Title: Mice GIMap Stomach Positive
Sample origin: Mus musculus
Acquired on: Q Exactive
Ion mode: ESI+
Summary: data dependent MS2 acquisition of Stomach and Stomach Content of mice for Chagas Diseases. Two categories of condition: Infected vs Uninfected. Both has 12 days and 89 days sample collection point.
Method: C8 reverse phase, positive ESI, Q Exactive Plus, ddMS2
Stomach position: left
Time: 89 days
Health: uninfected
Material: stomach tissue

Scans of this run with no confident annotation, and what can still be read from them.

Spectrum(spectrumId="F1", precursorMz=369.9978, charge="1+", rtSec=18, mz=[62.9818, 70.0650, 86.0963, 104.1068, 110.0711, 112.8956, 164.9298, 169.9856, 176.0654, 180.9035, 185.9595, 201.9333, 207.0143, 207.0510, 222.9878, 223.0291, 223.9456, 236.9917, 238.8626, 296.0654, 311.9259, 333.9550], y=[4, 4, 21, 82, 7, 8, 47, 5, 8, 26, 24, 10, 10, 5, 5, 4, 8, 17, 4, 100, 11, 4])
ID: By mass alone: 110.0711 C5H8N3+, 104.1068 C5H14NO+, 86.0963 C5H12N+. Possible markers: 104.1068 (choline), 86.0963 (leucine or isoleucine immonium). No formula scored well. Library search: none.

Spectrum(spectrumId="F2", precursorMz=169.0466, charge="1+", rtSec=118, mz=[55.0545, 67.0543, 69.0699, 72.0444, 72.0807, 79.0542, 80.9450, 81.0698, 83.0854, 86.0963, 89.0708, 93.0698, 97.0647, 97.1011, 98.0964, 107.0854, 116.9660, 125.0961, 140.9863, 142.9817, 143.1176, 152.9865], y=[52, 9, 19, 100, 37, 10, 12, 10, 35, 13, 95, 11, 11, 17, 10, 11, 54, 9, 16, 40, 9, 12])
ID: By mass alone: 97.0647 C6H9O+, 69.0699 C5H9+, 67.0543 C5H7+, 55.0545 C4H7+. No formula scored well. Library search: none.

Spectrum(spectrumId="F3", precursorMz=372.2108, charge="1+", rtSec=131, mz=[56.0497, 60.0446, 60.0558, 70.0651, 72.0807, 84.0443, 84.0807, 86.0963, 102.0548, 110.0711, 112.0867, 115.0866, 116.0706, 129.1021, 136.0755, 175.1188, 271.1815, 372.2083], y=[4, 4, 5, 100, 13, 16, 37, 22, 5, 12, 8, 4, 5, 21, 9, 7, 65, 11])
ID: By mass alone: 136.0755 C8H10NO+, 129.1021 C6H13N2O+, 112.0867 C5H10N3+, 110.0711 C5H8N3+, 86.0963 C5H12N+, 84.0807 C5H10N+, 84.0443 C4H6NO+, 72.0807 C4H10N+, 70.0651 C4H8N+. Possible markers: 86.0963 (leucine or isoleucine immonium), 84.0807 (lysine or pipecolate immonium), 84.0443 (glutamate or glutamine fragment). No formula scored well. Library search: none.

Spectrum(spectrumId="F4", precursorMz=559.3436, charge="1+", rtSec=147, mz=[55.0545, 56.0497, 60.0445, 69.0698, 70.0651, 72.0807, 83.0602, 84.0442, 84.0806, 86.0962, 102.0547, 110.0711, 120.0805, 129.1019, 132.1017, 171.1124, 173.1281, 297.1552, 315.1655, 400.2544, 410.2388, 428.2495], y=[5, 6, 5, 7, 49, 25, 5, 18, 25, 100, 5, 44, 9, 12, 5, 6, 5, 7, 8, 5, 5, 5], annotation=["C4H7+", "C3H6N+", "C2H6NO+", "C5H9+", "C4H8N+", "C4H10N+", "C4H7N2+", "C4H6NO+", "C5H10N+", "C5H12N+", "C4H8NO2+", "C5H8N3+", "C8H10N+", "C6H13N2O+", "C6H14NO2+", "C8H15N2O2+", "C8H17N2O2+", "C13H21N4O4+", "C13H23N4O5+", "C18H34N5O5+ (loss of C7H13NO3)", "C19H32N5O5+ (loss of C6H15NO3)", "C19H34N5O6+ (loss of C6H13NO2)"])
ID: C25H47N6O8+; most likely C25H46N6O8 as [M+H]+. No structure assigned. A better scan would help confirm this. Confidence 0.85.

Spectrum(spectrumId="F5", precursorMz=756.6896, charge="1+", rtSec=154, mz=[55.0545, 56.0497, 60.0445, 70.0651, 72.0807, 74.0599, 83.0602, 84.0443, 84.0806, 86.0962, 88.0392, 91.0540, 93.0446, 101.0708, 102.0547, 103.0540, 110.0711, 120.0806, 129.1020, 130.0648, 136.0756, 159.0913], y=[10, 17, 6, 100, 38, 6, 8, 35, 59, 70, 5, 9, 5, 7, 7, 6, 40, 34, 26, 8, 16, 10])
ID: By mass alone: 159.0913 C10H11N2+, 136.0756 C8H10NO+, 130.0648 C9H8N+, 129.1020 C6H13N2O+, 120.0806 C8H10N+, 110.0711 C5H8N3+, 103.0540 C8H7+, 102.0547 C4H8NO2+, 101.0708 C4H9N2O+, 93.0446 C5H5N2+, 91.0540 C7H7+, 88.0392 C3H6NO2+, 86.0962 C5H12N+, 84.0806 C5H10N+, 84.0443 C4H6NO+, 83.0602 C4H7N2+, 74.0599 C3H8NO+, 72.0807 C4H10N+, 70.0651 C4H8N+, 60.0445 C2H6NO+, 56.0497 C3H6N+, 55.0545 C4H7+. Possible markers: 136.0756 (tyrosine immonium), 120.0806 (phenylalanine immonium), 110.0711 (histidine immonium). No formula scored well. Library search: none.

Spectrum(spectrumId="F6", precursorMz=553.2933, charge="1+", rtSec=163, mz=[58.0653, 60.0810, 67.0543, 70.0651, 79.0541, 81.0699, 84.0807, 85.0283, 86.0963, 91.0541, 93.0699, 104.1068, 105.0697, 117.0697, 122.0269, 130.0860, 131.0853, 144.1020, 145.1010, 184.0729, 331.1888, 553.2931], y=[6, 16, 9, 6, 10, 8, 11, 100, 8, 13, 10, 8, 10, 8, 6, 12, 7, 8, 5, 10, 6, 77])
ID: Tentative formulas, best first: C28H45N2O7S+ (100% of fragment height). If C28H45N2O7S+: fragment formulas: 331.1888 C20H27O4+, 145.1010 C11H13+, 144.1020 C7H14NO2+, 131.0853 C10H11+, 130.0860 C6H12NO2+, 122.0269 C3H8NO2S+, 117.0697 C9H9+, 105.0697 C8H9+, 104.1068 C5H14NO+, 93.0699 C7H9+, 91.0541 C7H7+, 86.0963 C5H12N+, 85.0283 C4H5O2+, 84.0807 C5H10N+, 81.0699 C6H9+, 79.0541 C6H7+, 70.0651 C4H8N+, 67.0543 C5H7+, 60.0810 C3H10N+, 58.0653 C3H8N+. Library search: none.

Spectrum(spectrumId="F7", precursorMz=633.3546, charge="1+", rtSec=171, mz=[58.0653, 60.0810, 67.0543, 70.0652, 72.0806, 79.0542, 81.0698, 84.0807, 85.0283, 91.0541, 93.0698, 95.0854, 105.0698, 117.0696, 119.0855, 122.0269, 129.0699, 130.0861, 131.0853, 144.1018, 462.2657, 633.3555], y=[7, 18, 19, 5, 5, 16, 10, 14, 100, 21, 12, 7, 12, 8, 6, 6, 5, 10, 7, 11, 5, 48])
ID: By mass alone: 144.1018 C7H14NO2+, 131.0853 C10H11+, 130.0861 C6H12NO2+, 119.0855 C9H11+, 117.0696 C9H9+, 105.0698 C8H9+, 95.0854 C7H11+, 93.0698 C7H9+, 91.0541 C7H7+, 85.0283 C4H5O2+, 84.0807 C5H10N+, 81.0698 C6H9+, 79.0542 C6H7+, 70.0652 C4H8N+, 67.0543 C5H7+, 60.0810 C3H10N+, 58.0653 C3H8N+. Possible markers: 91.0541 (benzyl or tropylium), 85.0283 (the acylcarnitine marker). Tentative formulas, best first: C34H53N2O7S+ (100% of fragment height). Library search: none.

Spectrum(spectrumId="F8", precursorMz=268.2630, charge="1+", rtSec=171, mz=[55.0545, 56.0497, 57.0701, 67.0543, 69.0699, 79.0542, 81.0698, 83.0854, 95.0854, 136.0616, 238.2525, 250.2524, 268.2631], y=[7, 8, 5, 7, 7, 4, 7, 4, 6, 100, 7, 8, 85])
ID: Ion formula probably C17H34NO+. Some main peaks are unassigned, so the spectrum may be mixed.

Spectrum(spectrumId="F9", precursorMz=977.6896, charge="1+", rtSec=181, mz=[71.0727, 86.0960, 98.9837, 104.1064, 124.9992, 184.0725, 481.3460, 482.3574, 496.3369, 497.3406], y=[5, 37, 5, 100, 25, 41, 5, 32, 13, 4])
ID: By mass alone: 104.1064 C5H14NO+, 86.0960 C5H12N+. Possible markers: 104.1064 (choline). No formula scored well. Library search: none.

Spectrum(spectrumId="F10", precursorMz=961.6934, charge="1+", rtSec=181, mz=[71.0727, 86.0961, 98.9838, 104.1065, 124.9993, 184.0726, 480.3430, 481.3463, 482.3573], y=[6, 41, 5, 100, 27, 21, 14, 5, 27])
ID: By mass alone: 104.1065 C5H14NO+, 86.0961 C5H12N+. Possible markers: 104.1065 (choline). No formula scored well. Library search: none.

Spectrum(spectrumId="F11", precursorMz=987.7086, charge="1+", rtSec=184, mz=[71.0728, 86.0962, 98.9840, 104.1067, 124.9995, 184.0730, 480.3437, 482.3591, 506.3602, 508.3750, 524.3694], y=[5, 38, 4, 100, 25, 35, 18, 4, 5, 37, 8], annotation=["", "C5H12N+", "H4O4P+", "C5H14NO+", "C2H6O4P+", "C5H15NO4P+", "C24H51NO6P+", "C24H53NO6P+", "", "C26H55NO6P+", ""])
ID: Ion formula probably C50H105N2O12P2+. Confidence 0.54.

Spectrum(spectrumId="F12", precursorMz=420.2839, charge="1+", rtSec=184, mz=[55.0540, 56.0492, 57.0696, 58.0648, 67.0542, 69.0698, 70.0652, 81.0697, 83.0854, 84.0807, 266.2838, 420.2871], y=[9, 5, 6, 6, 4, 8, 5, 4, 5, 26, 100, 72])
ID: By mass alone: 84.0807 C5H10N+, 69.0698 C5H9+, 58.0648 C3H8N+, 57.0696 C4H9+, 56.0492 C3H6N+, 55.0540 C4H7+. Possible markers: 84.0807 (lysine or pipecolate immonium). Tentative formulas, best first: C23H38N3O4+ (90% of fragment height). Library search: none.

Spectrum(spectrumId="F13", precursorMz=326.3409, charge="1+", rtSec=216, mz=[55.0545, 57.0701, 62.0602, 67.0543, 69.0699, 71.0490, 71.0855, 74.0600, 81.0698, 83.0855, 85.1012, 88.0756, 93.0699, 95.0854, 97.1011, 100.0755, 102.0912, 109.1009, 116.1068, 130.1225, 285.2975, 326.3411], y=[2, 11, 3, 1, 3, 1, 3, 4, 1, 2, 1, 13, 1, 1, 1, 1, 7, 1, 3, 1, 1, 100], annotation=["C4H7+", "C4H9+", "C2H8NO+", "C5H7+", "C5H9+", "C4H7O+", "C5H11+", "C3H8NO+", "C6H9+", "C6H11+", "C6H13+", "C4H10NO+", "C7H9+", "C7H11+", "C7H13+", "C5H10NO+", "C5H12NO+", "C8H13+", "C6H14NO+", "C7H16NO+ (loss of C14H28)", "", "C21H44NO+ (precursor)"])
ID: [M+H]+ of C21H43NO; a weak lead is henicosanamide, CCCCCCCCCCCCCCCCCCCCC(N)=O or something close to it. Class: Fatty Acyls. Confidence 0.54.
Possible structures for C21H43NO [M+H]+ (probability): henicosanamide, CCCCCCCCCCCCCCCCCCCCC(N)=O (54%); not listed (46%)

Spectrum(spectrumId="F14", precursorMz=449.2653, charge="1+", rtSec=247, mz=[55.0544, 57.0337, 57.0700, 67.0542, 69.0698, 79.0540, 81.0698, 86.0964, 91.0541, 93.0695, 95.0851, 98.9840, 109.1010, 112.9996, 136.9995, 155.0100, 169.0258, 183.0411, 184.0729, 263.2362, 337.2726, 449.2650], y=[7, 9, 6, 24, 17, 6, 27, 5, 7, 7, 25, 32, 14, 100, 8, 32, 99, 25, 7, 20, 47, 19], annotation=["C4H7+", "C3H5O+", "C4H9+", "C5H7+", "C5H9+", "C6H7+", "C6H9+", "", "C7H7+", "C7H9+", "C7H11+", "H4O4P+", "C8H13+", "CH6O4P+", "C3H6O4P+", "C3H8O5P+", "C4H10O5P+", "C5H12O5P+", "", "C18H31O+ (loss of C4H11O6P)", "C21H37O3+ (loss of CH5O4P)", "C22H42O7P+ (precursor)"])
ID: [M+H]+ of C22H41O7P; a weak lead is CCCCCC=CCC=CCCCCCCCC(=O)OCC(O)COP(=O)(O)OC or something close to it. Confidence 0.51.
Possible structures for C22H41O7P [M+H]+ (probability): CCCCCC=CCC=CCCCCCCCC(=O)OCC(O)COP(=O)(O)OC (26%); CCCCCC=CCC=CCCCCCCCC(=O)OC(CO)COP(=O)(O)OC (in silico) (5%); not listed (69%)

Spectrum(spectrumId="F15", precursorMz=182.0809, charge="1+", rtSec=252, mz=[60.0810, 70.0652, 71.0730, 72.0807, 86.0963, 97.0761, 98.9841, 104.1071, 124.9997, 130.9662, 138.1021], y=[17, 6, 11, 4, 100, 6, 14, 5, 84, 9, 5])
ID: Ion formula C9H12NO3+; adduct and structure open. A better scan would help confirm this.

Spectrum(spectrumId="F16", precursorMz=753.5851, charge="1+", rtSec=334, mz=[55.0544, 56.0496, 67.0542, 69.0697, 71.0729, 79.0541, 81.0698, 86.0963, 93.0695, 146.9815, 308.2938, 570.5210, 694.5134, 753.5895], y=[6, 7, 7, 6, 23, 5, 5, 100, 6, 52, 7, 43, 41, 14], annotation=["C4H7+", "C3H6N+", "C5H7+", "C5H9+", "", "C6H7+", "C6H9+", "C5H12N+", "C7H9+", "C2H5NaO4P+", "C20H38NO+", "C36H69NNaO2+ (loss of C5H14NO4P)", "C38H74NNaO6P+ (loss of C3H9N)", "C41H83N2NaO6P+ (precursor)"])
ID: Tentatively the lipid SM 36:1;O2 (C41H83N2O6P, [M+Na]+). Confidence 0.53.

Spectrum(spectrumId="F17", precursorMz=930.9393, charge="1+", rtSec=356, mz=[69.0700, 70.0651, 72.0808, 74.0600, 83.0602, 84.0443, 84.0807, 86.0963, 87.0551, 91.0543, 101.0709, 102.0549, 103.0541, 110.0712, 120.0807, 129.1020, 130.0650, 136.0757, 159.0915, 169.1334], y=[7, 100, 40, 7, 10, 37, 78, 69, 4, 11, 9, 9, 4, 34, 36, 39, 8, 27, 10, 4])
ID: By mass alone: 159.0915 C10H11N2+, 136.0757 C8H10NO+, 130.0650 C9H8N+, 129.1020 C6H13N2O+, 120.0807 C8H10N+, 110.0712 C5H8N3+, 102.0549 C4H8NO2+, 101.0709 C4H9N2O+, 91.0543 C7H7+, 86.0963 C5H12N+, 84.0807 C5H10N+, 84.0443 C4H6NO+, 83.0602 C4H7N2+, 74.0600 C3H8NO+, 72.0808 C4H10N+, 70.0651 C4H8N+, 69.0700 C5H9+. Possible markers: 136.0757 (tyrosine immonium), 120.0807 (phenylalanine immonium), 110.0712 (histidine immonium). No formula scored well. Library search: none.

Spectrum(spectrumId="F18", precursorMz=258.1099, charge="1+", rtSec=418, mz=[67.0544, 69.0698, 70.0652, 70.9582, 72.0808, 72.9369, 81.0697, 84.0446, 86.0963, 90.9478, 104.1069, 124.9999, 126.0664, 132.9583, 184.0000, 198.9693, 206.9361, 216.9795, 234.9308, 234.9520, 239.9954, 258.1093], y=[6, 9, 6, 7, 11, 13, 6, 7, 45, 7, 100, 23, 28, 12, 9, 7, 29, 11, 9, 38, 29, 41], annotation=["C5H7+ (loss of C3H14NO6P)", "C5H9+ (loss of C3H12NO6P)", "C4H8N+ (loss of C4H13O6P)", "", "C4H10N+ (loss of C4H11O6P)", "", "C6H9+ (loss of C2H12NO6P)", "C4H6NO+ (loss of C4H15O5P)", "C5H12N+ (loss of C3H9O6P)", "", "C5H14NO+ (loss of C3H7O5P)", "C2H6O4P+ (loss of C6H15NO2)", "", "", "", "", "", "", "", "", "", "C8H21NO6P+ (precursor)"])
ID: Ion formula probably C8H21NO6P+. Class: Glycerophospholipids. Confidence 0.89.

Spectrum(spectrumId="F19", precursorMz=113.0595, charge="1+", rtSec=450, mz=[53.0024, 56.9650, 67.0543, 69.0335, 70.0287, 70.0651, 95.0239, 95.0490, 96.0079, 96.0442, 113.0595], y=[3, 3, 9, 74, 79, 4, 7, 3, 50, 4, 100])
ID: C6H9O2+; most likely C6H8O2 as [M+H]+. No structure assigned.
